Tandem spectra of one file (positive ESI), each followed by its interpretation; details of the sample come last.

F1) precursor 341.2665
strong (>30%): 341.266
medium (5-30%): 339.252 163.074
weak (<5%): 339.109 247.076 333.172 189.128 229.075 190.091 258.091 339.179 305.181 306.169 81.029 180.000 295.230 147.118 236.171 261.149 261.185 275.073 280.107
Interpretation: Composition C18H38NaO4+; not identified further. Another ion of the same compound would help confirm this. It comes off at 3.5 min.

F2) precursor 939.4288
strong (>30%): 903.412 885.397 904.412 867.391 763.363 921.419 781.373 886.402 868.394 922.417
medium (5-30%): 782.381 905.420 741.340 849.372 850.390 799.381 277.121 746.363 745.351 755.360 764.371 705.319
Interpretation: Mass differences fit H2O to 921.419, 3 H2O to 885.397. It comes off at 3.6 min.

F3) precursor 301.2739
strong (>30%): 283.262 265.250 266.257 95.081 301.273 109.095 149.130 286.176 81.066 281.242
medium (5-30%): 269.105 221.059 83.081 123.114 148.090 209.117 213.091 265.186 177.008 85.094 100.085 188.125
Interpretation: Composition C18H37O3+; not identified further. Some main peaks are unassigned, so the spectrum may be mixed. It comes off at 3.6 min.

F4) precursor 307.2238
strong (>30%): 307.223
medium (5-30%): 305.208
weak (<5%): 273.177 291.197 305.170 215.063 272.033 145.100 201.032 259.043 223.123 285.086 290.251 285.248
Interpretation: Tentative composition C17H32NaO3+. Another ion of the same compound would help confirm this. It comes off at 3.6 min.

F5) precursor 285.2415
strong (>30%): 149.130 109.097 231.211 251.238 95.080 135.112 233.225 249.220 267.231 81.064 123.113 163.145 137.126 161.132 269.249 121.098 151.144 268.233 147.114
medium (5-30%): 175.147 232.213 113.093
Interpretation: Composition C17H33O3+; not identified further. Some main peaks are unassigned, so the spectrum may be mixed. It comes off at 3.6 min.

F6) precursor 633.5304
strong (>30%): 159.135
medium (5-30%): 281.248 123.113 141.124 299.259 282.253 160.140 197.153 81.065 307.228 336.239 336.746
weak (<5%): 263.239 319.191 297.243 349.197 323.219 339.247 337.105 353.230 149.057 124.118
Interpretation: Tentative composition C36H73O8+. The call may need more than this one scan. Some main peaks are unassigned, so the spectrum may be mixed. It comes off at 3.6 min.

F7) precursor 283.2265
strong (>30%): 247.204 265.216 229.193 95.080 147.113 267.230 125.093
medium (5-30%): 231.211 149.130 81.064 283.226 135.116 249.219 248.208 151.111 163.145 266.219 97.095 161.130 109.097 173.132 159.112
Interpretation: Composition C17H31O3+; not identified further. It comes off at 3.7 min.

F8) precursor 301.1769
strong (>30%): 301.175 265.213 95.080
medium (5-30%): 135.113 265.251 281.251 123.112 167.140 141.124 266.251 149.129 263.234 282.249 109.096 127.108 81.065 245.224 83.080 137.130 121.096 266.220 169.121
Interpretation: Tentative composition C17H26NaO3+. Some main peaks are unassigned, so the spectrum may be mixed. It comes off at 3.7 min.

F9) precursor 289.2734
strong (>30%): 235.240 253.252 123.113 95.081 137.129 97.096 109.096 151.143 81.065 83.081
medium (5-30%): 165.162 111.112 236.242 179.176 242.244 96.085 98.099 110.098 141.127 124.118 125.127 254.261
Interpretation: Composition C17H37O3+; not identified further. A better scan would help confirm this. Some main peaks are unassigned, so the spectrum may be mixed. It comes off at 3.8 min.

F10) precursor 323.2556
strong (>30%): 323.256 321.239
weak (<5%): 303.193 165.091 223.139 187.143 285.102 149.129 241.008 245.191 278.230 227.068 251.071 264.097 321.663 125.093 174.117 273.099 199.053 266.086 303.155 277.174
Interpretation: Composition C18H36NaO3+; not identified further. Another ion of the same compound would help confirm this. It comes off at 3.8 min.

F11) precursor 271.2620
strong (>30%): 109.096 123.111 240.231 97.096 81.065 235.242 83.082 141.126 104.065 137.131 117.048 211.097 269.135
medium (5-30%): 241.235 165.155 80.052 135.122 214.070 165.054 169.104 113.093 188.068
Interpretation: Tentative composition C17H35O2+. A better scan would help confirm this. Some main peaks are unassigned, so the spectrum may be mixed. It comes off at 3.8 min.

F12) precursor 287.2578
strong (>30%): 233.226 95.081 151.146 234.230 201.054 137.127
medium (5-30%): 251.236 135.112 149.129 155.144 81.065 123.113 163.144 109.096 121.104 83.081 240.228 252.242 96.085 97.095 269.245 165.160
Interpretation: Tentative composition C17H35O3+. Some main peaks are unassigned, so the spectrum may be mixed. It comes off at 3.9 min.

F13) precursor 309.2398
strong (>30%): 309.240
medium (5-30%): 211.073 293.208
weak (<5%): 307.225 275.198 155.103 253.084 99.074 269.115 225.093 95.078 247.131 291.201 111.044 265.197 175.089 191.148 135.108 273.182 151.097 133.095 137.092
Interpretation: Tentative composition C17H34NaO3+. Another ion of the same compound would help confirm this. It comes off at 3.9 min.

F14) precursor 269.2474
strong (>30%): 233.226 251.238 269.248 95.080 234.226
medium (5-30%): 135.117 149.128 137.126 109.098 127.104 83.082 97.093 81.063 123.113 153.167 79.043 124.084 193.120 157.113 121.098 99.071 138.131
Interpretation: Composition C17H33O2+; not identified further. It comes off at 3.9 min.

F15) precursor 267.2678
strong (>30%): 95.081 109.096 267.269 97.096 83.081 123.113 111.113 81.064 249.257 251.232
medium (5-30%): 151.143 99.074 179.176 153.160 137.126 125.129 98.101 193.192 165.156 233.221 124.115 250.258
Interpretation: Composition C18H35O+; not identified further. A better scan would help confirm this. Some main peaks are unassigned, so the spectrum may be mixed. It comes off at 4.0 min.

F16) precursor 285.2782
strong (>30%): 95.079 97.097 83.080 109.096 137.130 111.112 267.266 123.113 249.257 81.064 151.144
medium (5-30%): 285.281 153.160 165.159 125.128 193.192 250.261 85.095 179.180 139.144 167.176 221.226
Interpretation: Tentative composition C18H37O2+. Some main peaks are unassigned, so the spectrum may be mixed. It comes off at 4.0 min.

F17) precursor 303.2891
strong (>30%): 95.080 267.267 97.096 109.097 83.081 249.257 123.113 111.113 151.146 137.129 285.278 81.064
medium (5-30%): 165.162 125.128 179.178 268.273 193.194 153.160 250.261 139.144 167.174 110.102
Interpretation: Ion C18H39O3+, likely [M+H]+ of C18H38O3; structure open. Some main peaks are unassigned, so the spectrum may be mixed. It comes off at 4.0 min.

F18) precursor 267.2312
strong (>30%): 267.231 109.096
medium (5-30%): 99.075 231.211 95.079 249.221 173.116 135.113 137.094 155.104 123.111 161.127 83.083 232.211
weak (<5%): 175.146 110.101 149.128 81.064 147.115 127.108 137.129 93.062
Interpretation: Tentative composition C17H31O2+. It comes off at 4.1 min.

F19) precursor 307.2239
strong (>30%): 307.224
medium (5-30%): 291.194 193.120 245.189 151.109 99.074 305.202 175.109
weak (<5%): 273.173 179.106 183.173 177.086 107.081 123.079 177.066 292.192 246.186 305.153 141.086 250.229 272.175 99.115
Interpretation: Formula candidates: C19H31O3+ 0.14. Small ions: 99.115 C7H15+. It comes off at 4.1 min.

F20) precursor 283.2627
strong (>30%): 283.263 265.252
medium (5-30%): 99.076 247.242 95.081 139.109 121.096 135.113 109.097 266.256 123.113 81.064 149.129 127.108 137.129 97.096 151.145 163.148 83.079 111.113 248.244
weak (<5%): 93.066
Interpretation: Composition C18H35O2+; not identified further. It comes off at 4.1 min.

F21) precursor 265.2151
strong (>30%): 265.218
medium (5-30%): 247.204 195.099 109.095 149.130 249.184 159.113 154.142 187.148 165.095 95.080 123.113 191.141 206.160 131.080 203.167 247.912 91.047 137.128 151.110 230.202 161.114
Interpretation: Mass differences fit H2O to 247.204. It comes off at 4.3 min.

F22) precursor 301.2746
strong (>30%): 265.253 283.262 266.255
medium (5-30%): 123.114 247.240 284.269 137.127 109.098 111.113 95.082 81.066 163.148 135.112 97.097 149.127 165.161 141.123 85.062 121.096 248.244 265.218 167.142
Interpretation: Ion C18H37O3+, likely [M+H]+ of C18H36O3; structure open. Estimated probability 0.77. It comes off at 4.4 min.
Peak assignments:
  163.148 C12H19+ (C6H18O3 lost)
  247.240 C18H31+ (3 H2O lost)
  265.253 C18H33O+ (2 H2O lost)
  283.262 C18H35O2+ (H2O lost)
Ranked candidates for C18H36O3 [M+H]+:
  0.07 CC(C)(CO)CCCC1CCC(CCCC(C)(C)CO)O1
  0.06 7-hydroxyoctadecanoic acid, CCCCCCCCCCCC(O)CCCCCC(=O)O
  0.04 10(S)-Hydroxyoctadecanoic acid, CCCCCCCCC(O)CCCCCCCCC(=O)O
  0.83 not listed

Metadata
Species: Homo sapiens
Instrument: maXis
This injection: clinical group: healthy; material: skin
Study: DrugMetabolism
Keywords: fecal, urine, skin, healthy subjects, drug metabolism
